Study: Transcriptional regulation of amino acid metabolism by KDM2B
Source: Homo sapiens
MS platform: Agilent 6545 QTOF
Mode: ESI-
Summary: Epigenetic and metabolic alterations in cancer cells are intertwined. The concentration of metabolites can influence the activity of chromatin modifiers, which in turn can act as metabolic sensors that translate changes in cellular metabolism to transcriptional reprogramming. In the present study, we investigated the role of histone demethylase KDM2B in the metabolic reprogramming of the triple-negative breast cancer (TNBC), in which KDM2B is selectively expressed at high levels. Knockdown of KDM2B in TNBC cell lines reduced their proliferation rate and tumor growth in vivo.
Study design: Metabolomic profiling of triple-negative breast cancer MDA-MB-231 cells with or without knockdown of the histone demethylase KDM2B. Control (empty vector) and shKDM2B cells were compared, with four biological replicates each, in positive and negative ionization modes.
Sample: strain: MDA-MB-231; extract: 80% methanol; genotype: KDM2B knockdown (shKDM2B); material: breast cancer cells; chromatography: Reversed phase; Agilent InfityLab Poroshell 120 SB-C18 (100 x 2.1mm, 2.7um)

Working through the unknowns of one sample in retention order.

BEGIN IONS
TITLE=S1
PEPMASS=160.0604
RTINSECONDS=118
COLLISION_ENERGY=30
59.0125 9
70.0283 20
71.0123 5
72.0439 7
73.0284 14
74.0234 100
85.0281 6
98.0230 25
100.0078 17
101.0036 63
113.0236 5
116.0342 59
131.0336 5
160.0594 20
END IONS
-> Likely formula C6H11NO4 ([M-H]-, ion C6H10NO4-). Likely class: Carboxylic acids and derivatives.
Candidates for C6H11NO4 [M-H]-, with the chance of each: N-acetyl-threonine, CC(=O)NC(C(=O)O)C(C)O, p=0.21; not listed, p=0.79
Annotated peaks: 59.0125 = C2H3O2-; 73.0284 = C3H5O2- loss of C3H5NO2; 74.0234 = C2H4NO2- loss of C4H6O2; 85.0281 = C4H5O2- loss of C2H5NO2; 113.0236 = C5H5O3- loss of CH5NO; 116.0342 = C4H6NO3- loss of C2H4O; 131.0336 = C5H7O4- loss of CH3N; 160.0594 = precursor

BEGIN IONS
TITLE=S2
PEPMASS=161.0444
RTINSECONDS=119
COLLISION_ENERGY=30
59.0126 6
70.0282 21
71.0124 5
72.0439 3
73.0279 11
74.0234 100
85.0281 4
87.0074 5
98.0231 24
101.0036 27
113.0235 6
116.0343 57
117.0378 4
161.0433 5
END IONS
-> No formula scored well. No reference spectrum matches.

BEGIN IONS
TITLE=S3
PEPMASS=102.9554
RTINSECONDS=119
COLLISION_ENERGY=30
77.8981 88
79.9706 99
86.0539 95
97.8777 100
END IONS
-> Likely inorganic or metal-containing ion.

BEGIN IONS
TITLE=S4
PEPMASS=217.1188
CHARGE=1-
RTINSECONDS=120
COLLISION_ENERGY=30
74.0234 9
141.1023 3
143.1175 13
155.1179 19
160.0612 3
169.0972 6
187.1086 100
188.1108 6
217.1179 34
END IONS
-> Likely formula C9H18N2O4 ([M-H]-, ion C9H17N2O4-).

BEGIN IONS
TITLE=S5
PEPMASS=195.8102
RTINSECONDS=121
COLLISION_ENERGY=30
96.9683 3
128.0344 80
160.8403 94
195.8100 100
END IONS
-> Likely inorganic or metal-containing ion.

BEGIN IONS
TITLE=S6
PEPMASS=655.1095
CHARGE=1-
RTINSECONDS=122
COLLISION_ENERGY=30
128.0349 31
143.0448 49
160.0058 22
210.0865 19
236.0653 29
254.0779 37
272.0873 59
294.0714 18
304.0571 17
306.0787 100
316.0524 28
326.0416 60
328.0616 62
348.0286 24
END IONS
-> No formula scored well. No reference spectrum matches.

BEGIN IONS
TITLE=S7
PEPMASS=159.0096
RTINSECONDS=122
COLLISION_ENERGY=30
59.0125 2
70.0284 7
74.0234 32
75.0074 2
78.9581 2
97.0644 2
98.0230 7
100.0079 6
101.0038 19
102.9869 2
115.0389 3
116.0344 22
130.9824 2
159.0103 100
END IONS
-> No formula scored well. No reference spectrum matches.

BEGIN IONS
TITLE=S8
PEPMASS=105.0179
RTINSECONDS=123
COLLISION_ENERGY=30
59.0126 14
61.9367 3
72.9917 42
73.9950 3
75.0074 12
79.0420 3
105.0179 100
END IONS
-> Best ion formula, uncertain: C3H5O4-.
Annotated peaks: 59.0126 = C2H3O2- loss of CH2O2; 72.9917 = C2HO3- loss of CH4O; 75.0074 = C2H3O3- loss of CH2O; 105.0179 = precursor
